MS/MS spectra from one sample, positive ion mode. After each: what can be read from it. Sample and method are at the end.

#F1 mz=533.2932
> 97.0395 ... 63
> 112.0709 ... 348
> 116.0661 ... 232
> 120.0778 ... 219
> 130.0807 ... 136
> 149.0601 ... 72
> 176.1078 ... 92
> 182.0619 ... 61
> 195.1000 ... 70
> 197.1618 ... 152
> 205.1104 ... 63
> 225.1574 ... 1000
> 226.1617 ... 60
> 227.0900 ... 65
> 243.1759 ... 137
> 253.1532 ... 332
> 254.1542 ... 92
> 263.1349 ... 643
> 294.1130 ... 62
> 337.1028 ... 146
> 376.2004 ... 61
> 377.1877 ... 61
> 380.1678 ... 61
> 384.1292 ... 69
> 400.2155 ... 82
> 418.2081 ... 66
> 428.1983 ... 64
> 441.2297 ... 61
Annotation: Ion formula probably C27H41N4O7+. This scan alone may not settle the call. Estimated probability 0.73. RT 216 s.
Fragment ions: m/z 441.2297 C20H33N4O7+ loss of C7H8 | m/z 418.2081 C25H28N3O3+ | m/z 380.1678 C19H26NO7+ | m/z 263.1349 C14H19N2O3+ | m/z 253.1532 C13H21N2O3+ | m/z 225.1574 C12H21N2O2+ | m/z 197.1618 C11H21N2O+ | m/z 195.1000 C11H15O3+ | m/z 97.0395 C4H5N2O+

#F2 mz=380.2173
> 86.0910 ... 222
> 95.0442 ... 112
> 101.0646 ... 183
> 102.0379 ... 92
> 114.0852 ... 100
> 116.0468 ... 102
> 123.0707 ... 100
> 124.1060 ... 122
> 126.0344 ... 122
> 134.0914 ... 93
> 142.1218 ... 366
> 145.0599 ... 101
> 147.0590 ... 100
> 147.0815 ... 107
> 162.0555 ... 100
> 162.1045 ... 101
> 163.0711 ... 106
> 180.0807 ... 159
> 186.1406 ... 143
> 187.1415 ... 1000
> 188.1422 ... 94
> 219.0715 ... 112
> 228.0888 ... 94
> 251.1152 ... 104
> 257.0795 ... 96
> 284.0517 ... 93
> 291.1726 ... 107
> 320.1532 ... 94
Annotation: Ion formula probably C19H30N3O5+. Estimated probability 0.53. RT 209 s.
Fragment ions: m/z 251.1152 C16H15N2O+ | m/z 187.1415 C9H19N2O2+ | m/z 163.0711 C8H9N3O+• | m/z 145.0599 C5H9N2O3+ | m/z 142.1218 C8H16NO+ | m/z 134.0914 C4H12N3O2+

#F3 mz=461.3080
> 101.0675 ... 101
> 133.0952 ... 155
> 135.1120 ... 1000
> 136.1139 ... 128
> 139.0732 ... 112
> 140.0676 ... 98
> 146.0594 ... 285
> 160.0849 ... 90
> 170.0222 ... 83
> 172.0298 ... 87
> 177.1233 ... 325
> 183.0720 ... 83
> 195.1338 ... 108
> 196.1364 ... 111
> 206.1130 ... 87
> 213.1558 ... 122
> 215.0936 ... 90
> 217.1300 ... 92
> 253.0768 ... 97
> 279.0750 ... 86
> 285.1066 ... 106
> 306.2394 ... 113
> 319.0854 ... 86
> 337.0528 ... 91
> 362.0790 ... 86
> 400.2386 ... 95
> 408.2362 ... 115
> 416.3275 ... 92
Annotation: Ion formula probably C24H45O8+. This scan alone may not settle the call. Much of the strong signal is not assigned to this ion. RT 201 s.

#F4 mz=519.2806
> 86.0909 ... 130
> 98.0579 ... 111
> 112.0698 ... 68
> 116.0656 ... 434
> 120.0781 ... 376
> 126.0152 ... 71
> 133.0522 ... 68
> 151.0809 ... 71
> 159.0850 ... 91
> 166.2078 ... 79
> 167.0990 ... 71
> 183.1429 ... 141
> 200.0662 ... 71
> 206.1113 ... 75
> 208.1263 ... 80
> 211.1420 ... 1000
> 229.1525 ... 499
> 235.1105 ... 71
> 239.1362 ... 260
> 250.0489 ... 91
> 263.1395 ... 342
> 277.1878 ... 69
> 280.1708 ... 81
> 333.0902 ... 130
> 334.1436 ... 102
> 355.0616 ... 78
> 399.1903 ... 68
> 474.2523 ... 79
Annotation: Ion formula probably C26H39N4O7+. Estimated probability 0.55. RT 214 s.
Fragment ions: m/z 474.2523 C25H36N3O6+ loss of CH3NO | m/z 334.1436 C12H22N4O7+• | m/z 333.0902 C15H15N3O6+• | m/z 277.1878 C16H25N2O2+ | m/z 263.1395 C19H19O+ | m/z 239.1362 C12H19N2O3+ | m/z 235.1105 C17H15O+ | m/z 229.1525 C11H21N2O3+ | m/z 211.1420 C11H19N2O2+ | m/z 208.1263 C7H18N3O4+ | m/z 206.1113 C7H16N3O4+ | m/z 159.0850 C5H11N4O2+

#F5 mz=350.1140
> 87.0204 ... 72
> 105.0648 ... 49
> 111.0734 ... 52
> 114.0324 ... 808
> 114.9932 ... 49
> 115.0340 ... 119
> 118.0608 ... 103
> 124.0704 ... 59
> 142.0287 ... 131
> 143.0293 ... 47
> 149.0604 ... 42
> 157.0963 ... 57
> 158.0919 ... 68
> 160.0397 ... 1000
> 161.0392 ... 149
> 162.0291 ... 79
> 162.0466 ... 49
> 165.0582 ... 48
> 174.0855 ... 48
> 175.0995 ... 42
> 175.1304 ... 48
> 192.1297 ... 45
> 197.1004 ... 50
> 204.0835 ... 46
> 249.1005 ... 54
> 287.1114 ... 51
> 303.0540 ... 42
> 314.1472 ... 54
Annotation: Ion formula probably C16H20N3O4S+. RT 213 s.

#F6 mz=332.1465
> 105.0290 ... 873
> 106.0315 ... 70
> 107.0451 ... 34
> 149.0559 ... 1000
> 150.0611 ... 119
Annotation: Ion formula C18H22NO5+; adduct and structure open. This scan alone may not settle the call. Much of the strong signal is not assigned to this ion. RT 228 s.

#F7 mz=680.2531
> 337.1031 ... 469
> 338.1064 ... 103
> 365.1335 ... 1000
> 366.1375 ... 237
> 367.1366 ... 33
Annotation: Tentative formulas, best first: C32H42NO15+ (100% of fragment height). RT 219 s.

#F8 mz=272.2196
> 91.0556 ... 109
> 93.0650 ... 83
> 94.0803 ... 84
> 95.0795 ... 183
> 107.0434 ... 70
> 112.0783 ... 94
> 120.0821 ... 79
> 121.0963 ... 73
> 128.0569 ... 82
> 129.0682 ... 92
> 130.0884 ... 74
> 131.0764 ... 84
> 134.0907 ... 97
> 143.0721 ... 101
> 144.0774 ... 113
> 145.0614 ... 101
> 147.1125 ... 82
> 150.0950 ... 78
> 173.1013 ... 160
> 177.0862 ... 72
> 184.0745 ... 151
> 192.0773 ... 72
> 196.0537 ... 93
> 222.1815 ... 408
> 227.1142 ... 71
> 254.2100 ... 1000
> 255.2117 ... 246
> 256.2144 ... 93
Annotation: Tentative formulas, best first: C15H30NO3+ (34% of fragment height). Top candidate: [M+H]+ of C15H29NO3. If C15H30NO3+: fragments: 254.2100 C15H28NO2+, 222.1815 C14H24NO+, 129.0682 C10H9+. RT 230 s.

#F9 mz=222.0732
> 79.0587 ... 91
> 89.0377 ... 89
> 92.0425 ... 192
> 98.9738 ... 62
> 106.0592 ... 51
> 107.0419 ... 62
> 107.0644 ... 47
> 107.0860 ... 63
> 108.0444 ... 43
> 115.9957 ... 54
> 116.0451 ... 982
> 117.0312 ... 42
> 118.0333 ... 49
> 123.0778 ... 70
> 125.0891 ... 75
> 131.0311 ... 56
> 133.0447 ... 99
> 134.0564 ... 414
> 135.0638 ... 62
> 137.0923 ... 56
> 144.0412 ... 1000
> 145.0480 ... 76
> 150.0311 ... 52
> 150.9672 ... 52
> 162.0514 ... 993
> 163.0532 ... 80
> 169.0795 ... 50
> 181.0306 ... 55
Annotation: Ion formula probably C9H13NNaO4+. This scan alone may not settle the call. Estimated probability 0.69. RT 209 s.
Fragment ions: m/z 162.0514 C7H9NNaO2+ loss of C2H4O2 | m/z 145.0480 C6H9O4+ loss of C3H4NNa | m/z 144.0412 C7H7NNaO+ loss of C2H6O3 | m/z 135.0638 C5H11O4+ loss of C4H2NNa | m/z 134.0564 C6H9NNaO+ loss of C3H4O3 | m/z 131.0311 C3H8NaO4+ loss of C6H5N | m/z 123.0778 C6H12NaO+ loss of C3HNO3 | m/z 117.0312 C8H5O+ | m/z 116.0451 C6H7NNa+ | m/z 115.9957 C3H2NO4+ | m/z 89.0377 C7H5+

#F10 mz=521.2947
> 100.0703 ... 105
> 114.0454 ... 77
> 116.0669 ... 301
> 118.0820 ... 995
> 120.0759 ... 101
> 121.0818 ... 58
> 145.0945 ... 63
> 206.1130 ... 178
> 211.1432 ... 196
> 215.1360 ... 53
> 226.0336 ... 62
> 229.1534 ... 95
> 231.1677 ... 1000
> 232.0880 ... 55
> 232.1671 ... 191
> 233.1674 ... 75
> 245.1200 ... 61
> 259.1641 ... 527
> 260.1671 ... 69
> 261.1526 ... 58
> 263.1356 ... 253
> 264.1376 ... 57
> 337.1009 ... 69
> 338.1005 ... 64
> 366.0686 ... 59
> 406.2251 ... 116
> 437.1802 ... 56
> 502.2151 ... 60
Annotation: Ion formula probably C26H41N4O7+. Estimated probability 0.66. RT 219 s.
Fragment ions: m/z 337.1009 C15H17N2O7+ | m/z 263.1356 C14H19N2O3+ | m/z 261.1526 C10H21N4O4+ | m/z 259.1641 C12H23N2O4+ | m/z 232.1671 C15H22NO+ | m/z 231.1677 C11H23N2O3+ | m/z 229.1534 C11H21N2O3+ | m/z 226.0336 C9H8NO6+ | m/z 215.1360 C10H19N2O3+ | m/z 211.1432 C11H19N2O2+ | m/z 145.0945 C6H13N2O2+ | m/z 120.0759 C3H10N3O2+

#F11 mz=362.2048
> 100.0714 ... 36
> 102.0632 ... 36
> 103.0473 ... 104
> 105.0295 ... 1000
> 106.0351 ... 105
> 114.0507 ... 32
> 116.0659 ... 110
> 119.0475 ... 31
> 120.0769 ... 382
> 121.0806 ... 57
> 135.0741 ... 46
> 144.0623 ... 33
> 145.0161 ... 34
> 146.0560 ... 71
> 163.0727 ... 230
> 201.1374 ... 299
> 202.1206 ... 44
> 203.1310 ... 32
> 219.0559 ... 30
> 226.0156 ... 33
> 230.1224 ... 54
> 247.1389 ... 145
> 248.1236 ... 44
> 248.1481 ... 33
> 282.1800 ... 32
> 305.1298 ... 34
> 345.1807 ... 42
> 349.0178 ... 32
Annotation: Ion formula probably C19H28N3O4+. This scan alone may not settle the call. RT 201 s.

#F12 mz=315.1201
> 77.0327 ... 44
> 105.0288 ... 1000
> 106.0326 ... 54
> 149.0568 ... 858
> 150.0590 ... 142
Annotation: Ion formula C18H19O5+; adduct and structure open. Much of the strong signal is not assigned to this ion. RT 225 s.

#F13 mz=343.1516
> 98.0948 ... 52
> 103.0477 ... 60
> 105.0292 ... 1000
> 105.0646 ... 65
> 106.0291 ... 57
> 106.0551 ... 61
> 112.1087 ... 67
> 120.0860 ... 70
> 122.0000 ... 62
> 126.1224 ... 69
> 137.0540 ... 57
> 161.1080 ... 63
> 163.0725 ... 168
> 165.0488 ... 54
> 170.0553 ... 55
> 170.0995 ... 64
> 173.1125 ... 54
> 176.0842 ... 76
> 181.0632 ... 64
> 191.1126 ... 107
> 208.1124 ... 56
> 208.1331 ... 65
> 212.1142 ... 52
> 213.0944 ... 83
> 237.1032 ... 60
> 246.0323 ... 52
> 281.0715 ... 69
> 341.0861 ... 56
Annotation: Ion formula probably C20H23O5+. Much of the strong signal is not assigned to this ion. RT 226 s.

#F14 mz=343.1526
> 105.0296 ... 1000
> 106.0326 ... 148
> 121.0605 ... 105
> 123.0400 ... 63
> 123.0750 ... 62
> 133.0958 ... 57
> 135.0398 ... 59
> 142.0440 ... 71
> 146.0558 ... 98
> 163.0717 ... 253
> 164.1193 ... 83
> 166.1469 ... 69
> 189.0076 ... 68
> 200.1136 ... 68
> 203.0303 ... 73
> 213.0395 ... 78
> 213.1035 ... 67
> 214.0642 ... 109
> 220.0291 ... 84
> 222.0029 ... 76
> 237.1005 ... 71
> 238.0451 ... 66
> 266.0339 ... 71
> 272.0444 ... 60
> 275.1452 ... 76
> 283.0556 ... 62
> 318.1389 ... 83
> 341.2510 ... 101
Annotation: Ion formula C20H23O5+; adduct and structure open. This scan alone may not settle the call. Much of the strong signal is not assigned to this ion. RT 195 s.

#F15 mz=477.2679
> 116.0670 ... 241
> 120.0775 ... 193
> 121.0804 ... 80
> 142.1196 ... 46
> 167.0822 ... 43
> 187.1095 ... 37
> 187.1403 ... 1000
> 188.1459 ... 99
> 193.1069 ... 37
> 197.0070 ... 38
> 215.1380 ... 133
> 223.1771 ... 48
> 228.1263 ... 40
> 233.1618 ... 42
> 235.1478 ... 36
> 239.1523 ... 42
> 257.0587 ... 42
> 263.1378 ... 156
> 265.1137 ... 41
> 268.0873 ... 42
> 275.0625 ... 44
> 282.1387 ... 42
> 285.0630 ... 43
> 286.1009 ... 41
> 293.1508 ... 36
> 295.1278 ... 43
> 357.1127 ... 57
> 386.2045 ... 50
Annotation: Ion formula probably C24H37N4O6+. Much of the strong signal is not assigned to this ion. RT 219 s.

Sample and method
Sample origin: Mus musculus
MS platform: maXis
This injection: material: feces; strain: C57BL/6NHsd
Dataset: Letrozole Treated Mice Fecal Metabolome
Repository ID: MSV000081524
